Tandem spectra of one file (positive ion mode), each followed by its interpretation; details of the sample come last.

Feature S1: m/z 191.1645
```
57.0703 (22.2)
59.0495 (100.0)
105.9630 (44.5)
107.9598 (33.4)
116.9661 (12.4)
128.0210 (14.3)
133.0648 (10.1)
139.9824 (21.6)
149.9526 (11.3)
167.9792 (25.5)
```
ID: Ion formula probably C10H23O3+. Some main peaks are unassigned, so the spectrum may be mixed. Eluted at 3.4 min.

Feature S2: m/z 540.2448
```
133.0884 (4.4)
142.9387 (30.4)
201.9742 (4.2)
241.1248 (4.6)
283.1684 (100.0) [C19H23O2+]
284.1731 (27.9)
330.1788 (4.3)
347.1863 (31.2) [C20H27O5+]
348.1940 (8.0) [C23H26NO2+]
459.2115 (20.7) [C21H33NO10+•]
```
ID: Ion formula C26H38NO11+; adduct and structure open. A better scan would help confirm this. Confidence 0.95. Eluted at 3.4 min.

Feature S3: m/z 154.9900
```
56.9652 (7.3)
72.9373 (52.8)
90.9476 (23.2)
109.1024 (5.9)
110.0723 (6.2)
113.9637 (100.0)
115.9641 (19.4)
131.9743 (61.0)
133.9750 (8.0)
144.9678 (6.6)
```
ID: Likely inorganic or metal-containing ion. A better scan would help confirm this. Confidence 0.78. Eluted at 3.4 min.

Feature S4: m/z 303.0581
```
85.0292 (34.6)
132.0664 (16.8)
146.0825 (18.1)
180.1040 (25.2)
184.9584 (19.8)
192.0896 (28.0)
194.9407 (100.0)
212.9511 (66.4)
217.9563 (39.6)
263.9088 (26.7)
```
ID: Likely inorganic or metal-containing ion. Confidence 0.80. Eluted at 3.4 min.

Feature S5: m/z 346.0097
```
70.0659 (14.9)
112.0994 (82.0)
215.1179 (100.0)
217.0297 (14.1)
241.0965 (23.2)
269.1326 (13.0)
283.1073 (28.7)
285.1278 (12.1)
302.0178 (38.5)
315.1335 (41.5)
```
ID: By mass alone: 70.0659 C4H8N+. Eluted at 3.4 min.

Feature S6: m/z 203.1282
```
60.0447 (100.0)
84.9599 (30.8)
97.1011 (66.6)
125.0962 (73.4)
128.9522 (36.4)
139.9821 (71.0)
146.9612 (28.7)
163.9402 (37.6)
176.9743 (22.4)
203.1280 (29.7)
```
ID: Ion formula probably C10H19O4+. Some main peaks are unassigned, so the spectrum may be mixed. Eluted at 3.4 min.

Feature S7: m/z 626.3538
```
76.0396 (38.8) [C2H6NO2+]
123.1170 (6.5) [C9H15+]
158.0823 (7.6)
159.1182 (7.4)
161.1337 (9.1)
175.1498 (19.0)
339.2726 (30.2)
414.3003 (100.0) [C26H40NO3+]
415.3127 (33.3)
432.3193 (6.7)
```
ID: [M+H]+ of C32H51NO11; a weak lead is Glycochenodeoxycholic acid 3-glucuronide, CC(CCC(=O)NCC(=O)O)C1CCC2C3C(O)CC4CC(OC5OC(C(=O)O)C(O)C(O)C5O)CCC4(C)C3CCC12C or something close to it. Likely class: Steroids and steroid derivatives. A better scan would help confirm this. Confidence 0.51. Eluted at 3.4 min.
Candidates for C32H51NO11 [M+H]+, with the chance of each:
  Glycochenodeoxycholic acid 3-glucuronide, CC(CCC(=O)NCC(=O)O)C1CCC2C3C(O)CC4CC(OC5OC(C(=O)O)C(O)C(O)C5O)CCC4(C)C3CCC12C 0.19
  something else 0.81

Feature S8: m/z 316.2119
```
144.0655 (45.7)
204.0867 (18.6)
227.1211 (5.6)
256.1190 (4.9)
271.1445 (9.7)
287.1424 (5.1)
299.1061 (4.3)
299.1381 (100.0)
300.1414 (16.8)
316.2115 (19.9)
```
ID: Ion formula C16H30NO5+; adduct and structure open. A better scan would help confirm this. Some main peaks are unassigned, so the spectrum may be mixed. Eluted at 3.4 min.

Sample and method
Organism: Homo sapiens
Mass spectrometer: Q Exactive
Preparation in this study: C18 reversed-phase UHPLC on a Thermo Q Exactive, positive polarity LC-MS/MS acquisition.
Material: blood plasma
Method: C18 RP-UHPLC, positive mode, Q Exactive
Dataset: ONR HumanStudy
